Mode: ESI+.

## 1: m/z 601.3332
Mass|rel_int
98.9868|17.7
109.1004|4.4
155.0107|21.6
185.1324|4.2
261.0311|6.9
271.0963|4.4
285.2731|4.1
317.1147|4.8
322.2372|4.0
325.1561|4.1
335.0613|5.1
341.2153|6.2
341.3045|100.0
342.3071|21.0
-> Probably LPI 18:0, C27H53O12P, as [M+H]+. Estimated probability 0.75. RT 7.5 min.
Fragment ions: 341.3045 C21H41O3+; 341.2153 C15H33O8+; 325.1561 C17H26O4P+; 317.1147 C14H22O6P+; 261.0311 C13H10O4P+; 185.1324 C14H17+; 155.0107 C3H8O5P+; 109.1004 C8H13+

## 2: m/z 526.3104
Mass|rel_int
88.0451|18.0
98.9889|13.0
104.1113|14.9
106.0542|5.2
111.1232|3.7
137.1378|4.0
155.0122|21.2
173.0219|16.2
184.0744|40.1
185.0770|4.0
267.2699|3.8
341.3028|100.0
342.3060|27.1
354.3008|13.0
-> Ion formula C24H49NO9P+; adduct and structure open. RT 7.5 min.

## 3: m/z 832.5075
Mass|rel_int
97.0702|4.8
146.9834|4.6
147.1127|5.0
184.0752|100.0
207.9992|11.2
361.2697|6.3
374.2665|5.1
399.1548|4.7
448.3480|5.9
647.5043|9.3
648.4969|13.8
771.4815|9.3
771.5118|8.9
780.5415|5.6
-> Likely formula C46H74NO10P ([M+H]+, ion C46H75NO10P+). Likely class: Glycerophospholipids. Estimated probability 0.76. RT 7.6 min.
Fragment ions: 399.1548 C19H28O7P+; 207.9992 C5H7NO6P+; 146.9834 C4H4O4P+

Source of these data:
Source: Mus musculus
MS platform: maXis 4G
Extract: methanol-water (7:3)
Material: esophagus
Treatment: taurocholic acid gavage
Project: Bile acids gavage experiment
Tags: bile acids, mice
MassIVE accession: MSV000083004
